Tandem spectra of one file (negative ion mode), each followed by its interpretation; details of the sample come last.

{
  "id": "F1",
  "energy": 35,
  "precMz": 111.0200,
  "peaks": [[55.019,4,"C3H3O- (loss of CN2O)"],[67.019,4],[111.020,100,"precursor"]]
}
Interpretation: C4H3N2O2-; most likely C4H4N2O2 as [M-H]-. No structure assigned. A better scan would help confirm this. Estimated probability 0.88. Elutes at 6.5 min.
Ranked candidates for C4H4N2O2 [M-H]-: 3H-imidazole-4-carboxylic acid, O=C(O)c1c[nH]cn1 31%; 3-nitro-3H-pyrrole, O=[N+]([O-])C1C=CN=C1 4%; 1H-pyrazole-5-carboxylic acid, O=C(O)c1cc[nH]n1 3%; not listed 62%

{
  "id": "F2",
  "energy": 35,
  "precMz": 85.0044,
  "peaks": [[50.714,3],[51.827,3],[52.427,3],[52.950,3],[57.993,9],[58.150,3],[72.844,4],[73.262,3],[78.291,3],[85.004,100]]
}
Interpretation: Composition C2HN2O2-; not identified further. A better scan would help confirm this. Elutes at 6.4 min.

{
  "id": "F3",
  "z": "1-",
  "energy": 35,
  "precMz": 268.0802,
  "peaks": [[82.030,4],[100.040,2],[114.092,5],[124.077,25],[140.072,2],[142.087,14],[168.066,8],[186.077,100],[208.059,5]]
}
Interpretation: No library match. No formula scored well. Low-mass fragments fit 168.066 C8H10NO3-, 142.087 C7H12NO2-, 124.077 C7H10NO-. Elutes at 6.5 min.

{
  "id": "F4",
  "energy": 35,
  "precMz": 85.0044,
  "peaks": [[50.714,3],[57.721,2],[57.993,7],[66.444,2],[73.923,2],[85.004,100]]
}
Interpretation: Composition C2HN2O2-; not identified further. A better scan would help confirm this. Elutes at 6.5 min.

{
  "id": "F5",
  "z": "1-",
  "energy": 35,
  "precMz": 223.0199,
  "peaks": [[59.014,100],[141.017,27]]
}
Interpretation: Probably not a sample metabolite as such: salt cluster ion, C6H9O6Na2-. Estimated probability 0.97. Elutes at 6.4 min.

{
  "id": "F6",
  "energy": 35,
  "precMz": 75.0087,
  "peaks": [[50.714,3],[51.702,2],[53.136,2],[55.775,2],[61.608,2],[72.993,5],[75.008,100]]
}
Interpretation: Composition C2H3O3-; not identified further. A better scan would help confirm this. Elutes at 6.5 min.

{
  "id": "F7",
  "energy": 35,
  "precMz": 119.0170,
  "peaks": [[59.014,100,"C2H3O2- (loss of C2H4S)"]]
}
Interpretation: Composition C4H7O2S-; not identified further. Another ion of the same compound would help confirm this. Estimated probability 0.95. The spectrum may be mixed. Elutes at 6.5 min.

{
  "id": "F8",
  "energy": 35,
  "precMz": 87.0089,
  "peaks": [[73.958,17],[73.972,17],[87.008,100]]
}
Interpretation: Composition C3H3O3-; not identified further. A better scan would help confirm this. Elutes at 6.5 min.

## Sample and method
Organism or sample type: Homo sapiens
Instrument: Thermo Orbitrap Fusion Lumos Tribrid
Method: HILIC negative mode
Clinical group: leukemia
Material: pre-infusion CD19 CAR-T cells
Run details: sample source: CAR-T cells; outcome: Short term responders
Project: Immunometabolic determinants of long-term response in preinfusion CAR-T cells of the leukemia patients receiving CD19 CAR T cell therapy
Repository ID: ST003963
